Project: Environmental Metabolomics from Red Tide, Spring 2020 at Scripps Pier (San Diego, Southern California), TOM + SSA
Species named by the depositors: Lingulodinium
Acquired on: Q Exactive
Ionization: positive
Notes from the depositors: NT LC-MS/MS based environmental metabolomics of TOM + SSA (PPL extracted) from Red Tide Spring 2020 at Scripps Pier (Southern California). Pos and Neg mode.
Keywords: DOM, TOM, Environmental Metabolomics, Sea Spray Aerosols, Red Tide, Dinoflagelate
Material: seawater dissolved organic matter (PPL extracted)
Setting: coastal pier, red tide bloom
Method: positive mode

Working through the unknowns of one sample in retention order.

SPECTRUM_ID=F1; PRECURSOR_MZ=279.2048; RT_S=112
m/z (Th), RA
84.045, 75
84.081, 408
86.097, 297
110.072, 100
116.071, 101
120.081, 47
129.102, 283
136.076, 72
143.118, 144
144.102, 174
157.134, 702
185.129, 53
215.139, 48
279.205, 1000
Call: Small ions: 157.134 C8H17N2O+, 144.102 C7H14NO2+, 143.118 C7H15N2O+, 136.076 C8H10NO+, 129.102 C6H13N2O+, 116.071 C5H10NO2+, 86.097 C5H12N+, 84.081 C5H10N+, 84.045 C4H6NO+. Commonly read as 86.097 (leucine or isoleucine immonium), 84.081 (lysine or pipecolate immonium), though other structures fit.

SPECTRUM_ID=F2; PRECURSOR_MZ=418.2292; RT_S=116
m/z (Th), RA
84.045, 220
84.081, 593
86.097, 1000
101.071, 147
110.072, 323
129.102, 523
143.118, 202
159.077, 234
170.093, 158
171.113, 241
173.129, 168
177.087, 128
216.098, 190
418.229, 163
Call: Small ions: 173.129 C8H17N2O2+, 171.113 C8H15N2O2+, 170.093 C7H12N3O2+, 159.077 C6H11N2O3+, 143.118 C7H15N2O+, 129.102 C6H13N2O+, 110.072 C5H8N3+, 101.071 C4H9N2O+, 86.097 C5H12N+, 84.081 C5H10N+, 84.045 C4H6NO+. Commonly read as 110.072 (histidine immonium), 86.097 (leucine or isoleucine immonium), 84.081 (lysine or pipecolate immonium), though other structures fit. Formula candidates: C17H32N5O7+ 0.50.

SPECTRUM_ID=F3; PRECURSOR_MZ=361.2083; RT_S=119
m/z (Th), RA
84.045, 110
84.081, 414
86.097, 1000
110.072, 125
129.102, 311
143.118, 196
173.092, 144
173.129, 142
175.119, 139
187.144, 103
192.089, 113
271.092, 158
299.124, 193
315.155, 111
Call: C15H29N4O6+; most likely C15H28N4O6 as [M+H]+. No structure assigned. Estimated probability 0.89.
Fragment ions: 315.155 C14H23N2O6+ loss of CH6N2; 192.089 C10H12N2O2+•; 187.144 C9H19N2O2+; 175.119 C6H15N4O2+; 173.129 C8H17N2O2+; 173.092 C7H13N2O3+; 143.118 C7H15N2O+; 129.102 C6H13N2O+; 110.072 C5H8N3+; 86.097 C5H12N+; 84.081 C5H10N+; 84.045 C4H6NO+

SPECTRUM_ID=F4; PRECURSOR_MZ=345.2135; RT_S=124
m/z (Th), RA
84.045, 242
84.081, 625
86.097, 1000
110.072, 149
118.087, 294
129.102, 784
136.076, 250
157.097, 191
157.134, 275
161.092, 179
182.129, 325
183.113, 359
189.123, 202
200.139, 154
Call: C15H29N4O5+; most likely C15H28N4O5 as [M+H]+. No structure assigned. Estimated probability 0.88.
Fragment ions: 200.139 C9H18N3O2+; 189.123 C8H17N2O3+; 183.113 C9H15N2O2+; 182.129 C9H16N3O+; 161.092 C6H13N2O3+; 157.134 C8H17N2O+; 157.097 C7H13N2O2+; 136.076 C8H10NO+; 129.102 C6H13N2O+; 118.087 C5H12NO2+; 110.072 C5H8N3+; 86.097 C5H12N+; 84.081 C5H10N+; 84.045 C4H6NO+

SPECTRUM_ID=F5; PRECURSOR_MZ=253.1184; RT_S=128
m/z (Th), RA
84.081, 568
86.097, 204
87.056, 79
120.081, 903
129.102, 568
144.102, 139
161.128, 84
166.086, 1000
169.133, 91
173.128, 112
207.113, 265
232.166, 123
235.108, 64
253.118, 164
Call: [M+H]+ of C12H16N2O4; probably Ser-phe, NC(CO)C(=O)NC(Cc1ccccc1)C(=O)O or a near isomer. Class: Carboxylic acids and derivatives. Estimated probability 0.71.
Fragment ions: 253.118 C12H17N2O4+ precursor; 235.108 C12H15N2O3+ loss of H2O; 207.113 C11H15N2O2+ loss of CH2O2; 169.133 C9H17N2O+ loss of C3O3; 166.086 C9H12NO2+ loss of C3H5NO2; 144.102 C7H14NO2+; 129.102 C6H13N2O+; 87.056 C3H7N2O+; 86.097 C5H12N+; 84.081 C5H10N+
Possible structures for C12H16N2O4 [M+H]+ (probability): Ser-phe, NC(CO)C(=O)NC(Cc1ccccc1)C(=O)O: 71%; none of these: 29%

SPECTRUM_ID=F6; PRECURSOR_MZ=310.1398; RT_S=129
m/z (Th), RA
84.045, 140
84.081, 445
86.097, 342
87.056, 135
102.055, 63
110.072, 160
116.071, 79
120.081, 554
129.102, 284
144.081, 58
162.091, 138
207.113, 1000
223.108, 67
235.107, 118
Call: [M+H]+ of C14H19N3O5; probably Ser-Phe-Gly, NC(CO)C(=O)NC(Cc1ccccc1)C(=O)NCC(=O)O or a near isomer. Class: Polypeptides. Estimated probability 0.70.
Fragment ions: 235.107 C12H15N2O3+ loss of C2H5NO2; 223.108 C11H15N2O3+ loss of C3H5NO2; 207.113 C11H15N2O2+; 162.091 C10H12NO+; 144.081 C10H10N+; 129.102 C6H13N2O+; 116.071 C5H10NO2+; 110.072 C5H8N3+; 102.055 C4H8NO2+; 87.056 C3H7N2O+; 86.097 C5H12N+; 84.081 C5H10N+; 84.045 C4H6NO+
Possible structures for C14H19N3O5 [M+H]+ (probability): Ser-Phe-Gly, NC(CO)C(=O)NC(Cc1ccccc1)C(=O)NCC(=O)O: 70%; none of these: 30%

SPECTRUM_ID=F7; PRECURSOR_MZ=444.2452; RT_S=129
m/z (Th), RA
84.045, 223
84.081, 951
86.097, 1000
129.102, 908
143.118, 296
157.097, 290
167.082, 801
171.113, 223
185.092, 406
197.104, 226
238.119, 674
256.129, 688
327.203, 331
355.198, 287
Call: Small ions: 171.113 C8H15N2O2+, 167.082 C8H11N2O2+, 157.097 C7H13N2O2+, 143.118 C7H15N2O+, 129.102 C6H13N2O+, 86.097 C5H12N+, 84.081 C5H10N+, 84.045 C4H6NO+. Commonly read as 86.097 (leucine or isoleucine immonium), 84.081 (lysine or pipecolate immonium), 84.045 (glutamate or glutamine fragment), though other structures fit. Formula candidates: C19H34N5O7+ 0.23.

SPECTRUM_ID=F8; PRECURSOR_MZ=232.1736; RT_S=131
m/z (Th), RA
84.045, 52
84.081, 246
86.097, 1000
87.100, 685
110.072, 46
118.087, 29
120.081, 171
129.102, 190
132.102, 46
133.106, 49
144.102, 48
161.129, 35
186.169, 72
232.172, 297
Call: [M+H]+ of C11H22N2O3; probably H-Ile-Val-OH, CCC(C)C(N)C(=O)NC(C(=O)O)C(C)C or a near isomer. Class: Carboxylic acids and derivatives. What was isolated is the M+1 isotope of that ion. Estimated probability 0.76.

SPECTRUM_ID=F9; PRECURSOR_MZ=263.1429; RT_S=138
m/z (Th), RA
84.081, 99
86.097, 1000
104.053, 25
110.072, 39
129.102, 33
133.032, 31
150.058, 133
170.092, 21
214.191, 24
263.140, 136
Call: [M+H]+ of C11H22N2O3S; probably Leu-met, CSCCC(NC(=O)C(N)CC(C)C)C(=O)O or a near isomer. Class: Carboxylic acids and derivatives. Estimated probability 0.74.
Fragment ions: 263.140 C11H23N2O3S+ precursor; 150.058 C5H12NO2S+; 86.097 C5H12N+; 84.081 C5H10N+
Possible structures for C11H22N2O3S [M+H]+ (probability): Leu-met, CSCCC(NC(=O)C(N)CC(C)C)C(=O)O: 19%; H-Ile-Met-OH, CCC(C)C(N)C(=O)NC(CCSC)C(=O)O: 10%; none of these: 71%

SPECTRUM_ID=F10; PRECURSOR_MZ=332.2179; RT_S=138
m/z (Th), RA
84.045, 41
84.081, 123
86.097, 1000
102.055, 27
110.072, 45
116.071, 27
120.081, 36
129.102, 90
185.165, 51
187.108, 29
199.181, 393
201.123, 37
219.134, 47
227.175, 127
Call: C15H30N3O5+; most likely C15H29N3O5 as [M+H]+. No structure assigned. Class: Polypeptides. Estimated probability 0.96.
Fragment ions: 227.175 C12H23N2O2+; 219.134 C9H19N2O4+; 199.181 C11H23N2O+; 185.165 C10H21N2O+; 129.102 C6H13N2O+; 110.072 C5H8N3+; 86.097 C5H12N+; 84.081 C5H10N+; 84.045 C4H6NO+
Possible structures for C15H29N3O5 [M+H]+ (probability): Ile-Ile-Ser, CCC(C)C(N)C(=O)NC(C(=O)NC(CO)C(=O)O)C(C)CC: 9%; Ile-Leu-Ser, CCC(C)C(N)C(=O)NC(CC(C)C)C(=O)NC(CO)C(=O)O: 8%; Leu-Ile-Ser, CCC(C)C(NC(=O)C(N)CC(C)C)C(=O)NC(CO)C(=O)O: 7%; Leu-Leu-Ser, CC(C)CC(N)C(=O)NC(CC(C)C)C(=O)NC(CO)C(=O)O: 5%; none of these: 71%

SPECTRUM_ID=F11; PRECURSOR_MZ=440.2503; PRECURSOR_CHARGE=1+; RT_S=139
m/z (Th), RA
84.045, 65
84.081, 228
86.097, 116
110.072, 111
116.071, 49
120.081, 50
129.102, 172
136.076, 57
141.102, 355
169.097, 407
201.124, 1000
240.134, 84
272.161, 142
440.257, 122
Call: Ion formula probably C20H34N5O6+. Estimated probability 0.59.
Fragment ions: 272.161 C12H22N3O4+; 240.134 C11H18N3O3+; 201.124 C9H17N2O3+; 169.097 C8H13N2O2+; 141.102 C7H13N2O+; 136.076 C8H10NO+; 129.102 C6H13N2O+; 116.071 C5H10NO2+; 110.072 C5H8N3+; 86.097 C5H12N+; 84.081 C5H10N+; 84.045 C4H6NO+

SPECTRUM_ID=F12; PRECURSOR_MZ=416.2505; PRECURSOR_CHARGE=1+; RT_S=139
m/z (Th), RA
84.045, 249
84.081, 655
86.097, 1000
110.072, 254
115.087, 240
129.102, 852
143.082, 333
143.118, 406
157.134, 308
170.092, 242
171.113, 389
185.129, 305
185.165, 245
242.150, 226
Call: Ion formula probably C18H34N5O6+. Estimated probability 0.77.
Fragment ions: 242.150 C11H20N3O3+; 185.165 C10H21N2O+; 185.129 C9H17N2O2+; 171.113 C8H15N2O2+; 170.092 C7H12N3O2+; 157.134 C8H17N2O+; 143.118 C7H15N2O+; 143.082 C6H11N2O2+; 129.102 C6H13N2O+; 115.087 C5H11N2O+; 110.072 C5H8N3+; 86.097 C5H12N+; 84.081 C5H10N+; 84.045 C4H6NO+

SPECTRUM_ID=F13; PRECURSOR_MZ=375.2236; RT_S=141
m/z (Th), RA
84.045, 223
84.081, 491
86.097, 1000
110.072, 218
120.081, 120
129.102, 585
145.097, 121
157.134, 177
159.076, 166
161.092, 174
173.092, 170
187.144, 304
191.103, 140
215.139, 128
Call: C16H31N4O6+; most likely C16H30N4O6 as [M+H]+. No structure assigned. Estimated probability 0.74.
Fragment ions: 215.139 C10H19N2O3+; 191.103 C7H15N2O4+; 187.144 C9H19N2O2+; 173.092 C7H13N2O3+; 161.092 C6H13N2O3+; 159.076 C6H11N2O3+; 157.134 C8H17N2O+; 145.097 C6H13N2O2+; 129.102 C6H13N2O+; 110.072 C5H8N3+; 86.097 C5H12N+; 84.081 C5H10N+; 84.045 C4H6NO+
Possible structures for C16H30N4O6 [M+H]+ (probability): Lys-Asp-Ile, CCC(C)C(NC(=O)C(CC(=O)O)NC(=O)C(N)CCCCN)C(=O)O: 19%; none of these: 81%

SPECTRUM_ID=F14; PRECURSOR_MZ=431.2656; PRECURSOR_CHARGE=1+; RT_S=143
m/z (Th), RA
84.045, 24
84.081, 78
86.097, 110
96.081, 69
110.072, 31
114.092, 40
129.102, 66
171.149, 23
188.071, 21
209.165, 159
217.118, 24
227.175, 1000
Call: Small ions: 129.102 C6H13N2O+, 96.081 C6H10N+, 86.097 C5H12N+, 84.081 C5H10N+. Formula candidates: C23H35N4O4+ 0.28.

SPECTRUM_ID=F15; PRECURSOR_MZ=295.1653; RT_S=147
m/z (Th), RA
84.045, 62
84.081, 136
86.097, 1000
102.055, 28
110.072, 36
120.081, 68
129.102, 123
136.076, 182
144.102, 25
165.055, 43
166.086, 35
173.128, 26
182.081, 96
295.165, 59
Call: [M+H]+ of C15H22N2O4; a weak lead is H-Leu-Tyr-OH, CC(C)CC(N)C(=O)NC(Cc1ccc(O)cc1)C(=O)O or something close to it. Estimated probability 0.54.
Fragment ions: 295.165 C15H23N2O4+ precursor; 182.081 C9H12NO3+; 165.055 C9H9O3+; 136.076 C8H10NO+; 129.102 C6H13N2O+; 86.097 C5H12N+; 84.081 C5H10N+; 84.045 C4H6NO+
Possible structures for C15H22N2O4 [M+H]+ (probability): H-Leu-Tyr-OH, CC(C)CC(N)C(=O)NC(Cc1ccc(O)cc1)C(=O)O: 54%; Ile-Tyr, CCC(C)C(N)C(=O)NC(Cc1ccc(O)cc1)C(=O)O: 11%; none of these: 35%

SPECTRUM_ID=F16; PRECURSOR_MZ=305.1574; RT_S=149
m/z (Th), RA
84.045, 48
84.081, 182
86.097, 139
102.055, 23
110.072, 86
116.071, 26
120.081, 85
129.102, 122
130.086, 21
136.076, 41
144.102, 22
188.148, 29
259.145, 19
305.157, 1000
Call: Small ions: 144.102 C7H14NO2+, 136.076 C8H10NO+, 130.086 C6H12NO2+, 129.102 C6H13N2O+, 116.071 C5H10NO2+, 110.072 C5H8N3+, 102.055 C4H8NO2+, 86.097 C5H12N+, 84.081 C5H10N+, 84.045 C4H6NO+. Commonly read as 136.076 (tyrosine immonium), 110.072 (histidine immonium), 86.097 (leucine or isoleucine immonium), though other structures fit. Formula candidates: C10H21N6O5+ 0.25.

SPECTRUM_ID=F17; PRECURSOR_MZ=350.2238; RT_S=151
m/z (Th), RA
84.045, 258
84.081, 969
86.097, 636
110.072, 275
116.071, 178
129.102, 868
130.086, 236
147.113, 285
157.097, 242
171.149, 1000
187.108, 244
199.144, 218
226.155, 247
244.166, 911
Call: Small ions: 171.149 C9H19N2O+, 157.097 C7H13N2O2+, 147.113 C6H15N2O2+, 130.086 C6H12NO2+, 129.102 C6H13N2O+, 116.071 C5H10NO2+, 110.072 C5H8N3+, 86.097 C5H12N+, 84.081 C5H10N+, 84.045 C4H6NO+. Commonly read as 110.072 (histidine immonium), 86.097 (leucine or isoleucine immonium), 84.081 (lysine or pipecolate immonium), though other structures fit.

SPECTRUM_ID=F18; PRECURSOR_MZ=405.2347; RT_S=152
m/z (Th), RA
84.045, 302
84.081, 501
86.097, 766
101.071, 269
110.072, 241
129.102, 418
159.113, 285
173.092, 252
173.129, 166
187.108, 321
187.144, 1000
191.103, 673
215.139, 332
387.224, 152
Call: C17H33N4O7+; most likely C17H32N4O7 as [M+H]+. No structure assigned. Estimated probability 0.88.
Fragment ions: 387.224 C17H31N4O6+ loss of H2O; 215.139 C10H19N2O3+; 191.103 C7H15N2O4+; 187.144 C9H19N2O2+; 187.108 C8H15N2O3+; 173.129 C8H17N2O2+; 173.092 C7H13N2O3+; 159.113 C7H15N2O2+; 129.102 C6H13N2O+; 110.072 C5H8N3+; 101.071 C4H9N2O+; 86.097 C5H12N+; 84.081 C5H10N+; 84.045 C4H6NO+

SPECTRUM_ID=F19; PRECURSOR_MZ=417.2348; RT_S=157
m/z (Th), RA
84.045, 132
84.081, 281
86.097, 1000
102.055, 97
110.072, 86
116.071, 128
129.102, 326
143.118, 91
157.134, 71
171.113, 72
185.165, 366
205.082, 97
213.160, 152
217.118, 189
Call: Ion formula probably C18H33N4O7+. Estimated probability 0.59.
Fragment ions: 217.118 C9H17N2O4+; 213.160 C11H21N2O2+; 205.082 C7H13N2O5+; 185.165 C10H21N2O+; 171.113 C8H15N2O2+; 157.134 C8H17N2O+; 143.118 C7H15N2O+; 129.102 C6H13N2O+; 116.071 C5H10NO2+; 110.072 C5H8N3+; 102.055 C4H8NO2+; 86.097 C5H12N+; 84.081 C5H10N+; 84.045 C4H6NO+

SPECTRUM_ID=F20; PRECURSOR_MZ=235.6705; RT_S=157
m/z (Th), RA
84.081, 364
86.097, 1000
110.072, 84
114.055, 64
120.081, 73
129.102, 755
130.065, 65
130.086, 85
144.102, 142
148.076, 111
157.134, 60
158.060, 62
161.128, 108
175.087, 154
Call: No annotation.

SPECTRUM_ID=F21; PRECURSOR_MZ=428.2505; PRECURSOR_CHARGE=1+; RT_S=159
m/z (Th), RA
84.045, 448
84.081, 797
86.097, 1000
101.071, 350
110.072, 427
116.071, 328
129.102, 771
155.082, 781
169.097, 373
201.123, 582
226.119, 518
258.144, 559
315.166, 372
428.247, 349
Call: Small ions: 169.097 C8H13N2O2+, 155.082 C7H11N2O2+, 129.102 C6H13N2O+, 116.071 C5H10NO2+, 110.072 C5H8N3+, 101.071 C4H9N2O+, 86.097 C5H12N+, 84.081 C5H10N+, 84.045 C4H6NO+. Commonly read as 110.072 (histidine immonium), 86.097 (leucine or isoleucine immonium), 84.081 (lysine or pipecolate immonium), though other structures fit. Formula candidates: C19H34N5O6+ 0.29.

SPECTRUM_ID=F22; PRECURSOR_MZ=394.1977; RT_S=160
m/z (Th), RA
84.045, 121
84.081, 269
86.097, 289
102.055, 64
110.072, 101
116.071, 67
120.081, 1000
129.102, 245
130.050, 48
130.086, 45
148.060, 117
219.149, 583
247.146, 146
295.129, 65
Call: [M+H]+ of C19H27N3O6; a weak lead is Val-Phe-Glu, CC(C)C(N)C(=O)NC(Cc1ccccc1)C(=O)NC(CCC(=O)O)C(=O)O or something close to it. Class: Polypeptides. Estimated probability 0.68.
Fragment ions: 295.129 C14H19N2O5+ loss of C5H9NO; 219.149 C13H19N2O+; 148.060 C5H10NO4+; 130.086 C6H12NO2+; 130.050 C5H8NO3+; 129.102 C6H13N2O+; 116.071 C5H10NO2+; 110.072 C5H8N3+; 102.055 C4H8NO2+; 86.097 C5H12N+; 84.081 C5H10N+; 84.045 C4H6NO+
Possible structures for C19H27N3O6 [M+H]+ (probability): Val-Phe-Glu, CC(C)C(N)C(=O)NC(Cc1ccccc1)C(=O)NC(CCC(=O)O)C(=O)O: 68%; Phe-Val-Glu, CC(C)C(NC(=O)C(N)Cc1ccccc1)C(=O)NC(CCC(=O)O)C(=O)O: 4%; none of these: 28%

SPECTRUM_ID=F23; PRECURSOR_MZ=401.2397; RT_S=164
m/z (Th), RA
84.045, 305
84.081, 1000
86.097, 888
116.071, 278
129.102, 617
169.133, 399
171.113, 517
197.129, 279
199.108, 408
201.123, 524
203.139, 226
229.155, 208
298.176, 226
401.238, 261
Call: Ion formula probably C18H33N4O6+. This scan alone may not settle the call. Estimated probability 0.75.
Fragment ions: 401.238 C18H33N4O6+ precursor; 298.176 C14H24N3O4+; 229.155 C11H21N2O3+; 203.139 C9H19N2O3+; 201.123 C9H17N2O3+; 199.108 C9H15N2O3+; 197.129 C10H17N2O2+; 171.113 C8H15N2O2+; 169.133 C9H17N2O+; 129.102 C6H13N2O+; 116.071 C5H10NO2+; 86.097 C5H12N+; 84.081 C5H10N+; 84.045 C4H6NO+

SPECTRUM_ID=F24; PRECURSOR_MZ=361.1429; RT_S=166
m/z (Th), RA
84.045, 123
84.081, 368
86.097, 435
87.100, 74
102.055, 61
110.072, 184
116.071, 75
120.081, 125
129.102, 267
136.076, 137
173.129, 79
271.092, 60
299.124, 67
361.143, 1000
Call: Small ions: 173.129 C8H17N2O2+, 136.076 C8H10NO+, 129.102 C6H13N2O+, 116.071 C5H10NO2+, 110.072 C5H8N3+, 102.055 C4H8NO2+, 86.097 C5H12N+, 84.081 C5H10N+, 84.045 C4H6NO+. Commonly read as 136.076 (tyrosine immonium), 110.072 (histidine immonium), 86.097 (leucine or isoleucine immonium), though other structures fit. Formula candidates: C15H25N2O6S+ 0.22.

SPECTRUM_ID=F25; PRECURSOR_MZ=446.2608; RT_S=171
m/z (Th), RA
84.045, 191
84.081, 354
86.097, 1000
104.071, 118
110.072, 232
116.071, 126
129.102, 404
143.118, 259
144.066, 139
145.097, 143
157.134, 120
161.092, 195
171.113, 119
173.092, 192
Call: Small ions: 173.092 C7H13N2O3+, 171.113 C8H15N2O2+, 161.092 C6H13N2O3+, 157.134 C8H17N2O+, 145.097 C6H13N2O2+, 144.066 C6H10NO3+, 143.118 C7H15N2O+, 129.102 C6H13N2O+, 116.071 C5H10NO2+, 110.072 C5H8N3+, 104.071 C4H10NO2+, 86.097 C5H12N+, 84.081 C5H10N+, 84.045 C4H6NO+. Commonly read as 110.072 (histidine immonium), 86.097 (leucine or isoleucine immonium), 84.081 (lysine or pipecolate immonium), though other structures fit. Formula candidates: C19H36N5O7+ 0.23.

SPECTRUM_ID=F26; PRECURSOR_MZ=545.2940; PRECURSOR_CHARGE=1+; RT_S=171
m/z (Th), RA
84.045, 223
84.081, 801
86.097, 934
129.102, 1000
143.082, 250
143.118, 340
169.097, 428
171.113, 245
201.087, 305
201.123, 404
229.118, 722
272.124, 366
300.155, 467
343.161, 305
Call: Ion formula probably C23H41N6O9+. This spectrum alone may not be enough to confirm it. Estimated probability 0.50.
Fragment ions: 343.161 C14H23N4O6+; 300.155 C13H22N3O5+; 272.124 C11H18N3O5+; 229.118 C10H17N2O4+; 201.123 C9H17N2O3+; 201.087 C8H13N2O4+; 171.113 C8H15N2O2+; 169.097 C8H13N2O2+; 143.118 C7H15N2O+; 143.082 C6H11N2O2+; 129.102 C6H13N2O+; 86.097 C5H12N+; 84.081 C5H10N+; 84.045 C4H6NO+

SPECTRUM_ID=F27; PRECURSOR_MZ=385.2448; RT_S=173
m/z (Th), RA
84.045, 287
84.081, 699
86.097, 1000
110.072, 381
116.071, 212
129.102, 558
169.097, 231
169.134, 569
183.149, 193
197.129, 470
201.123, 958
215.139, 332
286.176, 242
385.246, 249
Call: C18H33N4O5+; most likely C18H32N4O5 as [M+H]+. No structure assigned. Class: Polypeptides. This scan alone may not settle the call. Estimated probability 0.90.
Fragment ions: 385.246 C18H33N4O5+ precursor; 286.176 C13H24N3O4+ loss of C5H9NO; 215.139 C10H19N2O3+; 201.123 C9H17N2O3+; 197.129 C10H17N2O2+; 183.149 C10H19N2O+; 169.134 C9H17N2O+; 169.097 C8H13N2O2+; 129.102 C6H13N2O+; 116.071 C5H10NO2+; 110.072 C5H8N3+; 86.097 C5H12N+; 84.081 C5H10N+; 84.045 C4H6NO+

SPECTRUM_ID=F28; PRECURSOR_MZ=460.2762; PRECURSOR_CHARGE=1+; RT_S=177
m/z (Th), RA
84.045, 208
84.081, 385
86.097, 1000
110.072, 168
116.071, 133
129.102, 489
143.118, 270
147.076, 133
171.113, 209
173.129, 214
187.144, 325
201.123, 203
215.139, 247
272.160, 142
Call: C20H38N5O7+; most likely C20H37N5O7 as [M+H]+. No structure assigned. Estimated probability 0.84.
Fragment ions: 272.160 C12H22N3O4+; 215.139 C10H19N2O3+; 201.123 C9H17N2O3+; 187.144 C9H19N2O2+; 173.129 C8H17N2O2+; 171.113 C8H15N2O2+; 147.076 C5H11N2O3+; 143.118 C7H15N2O+; 129.102 C6H13N2O+; 116.071 C5H10NO2+; 110.072 C5H8N3+; 86.097 C5H12N+; 84.081 C5H10N+; 84.045 C4H6NO+

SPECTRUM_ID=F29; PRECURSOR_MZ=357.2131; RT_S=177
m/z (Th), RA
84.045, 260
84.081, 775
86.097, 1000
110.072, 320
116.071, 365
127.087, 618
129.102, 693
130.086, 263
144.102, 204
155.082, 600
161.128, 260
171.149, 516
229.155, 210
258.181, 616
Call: C16H29N4O5+; most likely C16H28N4O5 as [M+H]+. No structure assigned. Estimated probability 0.85.
Fragment ions: 258.181 C12H24N3O3+ loss of C4H5NO2; 229.155 C11H21N2O3+; 171.149 C9H19N2O+; 161.128 C7H17N2O2+; 155.082 C7H11N2O2+; 144.102 C7H14NO2+; 130.086 C6H12NO2+; 129.102 C6H13N2O+; 127.087 C6H11N2O+; 116.071 C5H10NO2+; 110.072 C5H8N3+; 86.097 C5H12N+; 84.081 C5H10N+; 84.045 C4H6NO+
